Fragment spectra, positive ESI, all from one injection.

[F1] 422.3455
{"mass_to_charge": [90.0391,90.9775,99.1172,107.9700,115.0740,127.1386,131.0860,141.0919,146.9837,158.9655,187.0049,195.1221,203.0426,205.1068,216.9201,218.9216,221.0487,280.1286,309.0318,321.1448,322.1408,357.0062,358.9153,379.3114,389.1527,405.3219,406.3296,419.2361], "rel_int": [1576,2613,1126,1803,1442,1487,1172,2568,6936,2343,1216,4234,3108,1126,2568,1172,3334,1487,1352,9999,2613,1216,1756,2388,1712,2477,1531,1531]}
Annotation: Small ions: 131.0860 C10H11+, 99.1172 C7H15+. Retention time: 10.5 min.

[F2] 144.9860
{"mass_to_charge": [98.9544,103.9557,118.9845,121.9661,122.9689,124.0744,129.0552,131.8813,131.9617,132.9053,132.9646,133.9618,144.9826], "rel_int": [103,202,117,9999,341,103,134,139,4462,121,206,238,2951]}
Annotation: Reads as inorganic or metal-containing ion. This scan alone may not settle the call. Retention time: 10.5 min.

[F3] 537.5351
{"mass_to_charge": [89.0584,90.9815,117.9403,135.0022,242.9924,253.9027,263.1635,270.3052,271.2790,274.2694,281.2956,282.2795,282.7532,283.1868,283.2829,284.2908,299.2257,299.3047,300.3212,301.1629,335.1506,349.2397,368.9667,471.3377,519.1568,523.4238,535.3372,537.5356], "rel_int": [212,424,304,221,249,231,203,258,203,212,803,9999,249,351,2168,489,240,1799,526,203,203,212,231,221,212,323,351,3698], "annotation": ["","","","","","","","","","","C18H37N2+","C18H36NO+","","","","","","C18H39N2O+","","","","","","","","","","precursor"]}
Annotation: Tentatively N-[2-(hexadecanoylamino)ethyl]hexadecanamide, CCCCCCCCCCCCCCCC(=O)NCCNC(=O)CCCCCCCCCCCCCCC or a related isomer (C34H68N2O2, [M+H]+). Retention time: 10.5 min.
Possible structures for C34H68N2O2 [M+H]+ (probability): N-[2-(hexadecanoylamino)ethyl]hexadecanamide, CCCCCCCCCCCCCCCC(=O)NCCNC(=O)CCCCCCCCCCCCCCC: 0.68 | other: 0.32

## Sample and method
Organism: Homo sapiens
Acquired on: maXis
Study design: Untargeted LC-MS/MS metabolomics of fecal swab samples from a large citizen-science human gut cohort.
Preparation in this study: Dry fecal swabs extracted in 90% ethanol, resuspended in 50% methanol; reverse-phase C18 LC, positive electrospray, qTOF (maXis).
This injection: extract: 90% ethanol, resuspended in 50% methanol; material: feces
Dataset: AmericanGut3K dataset
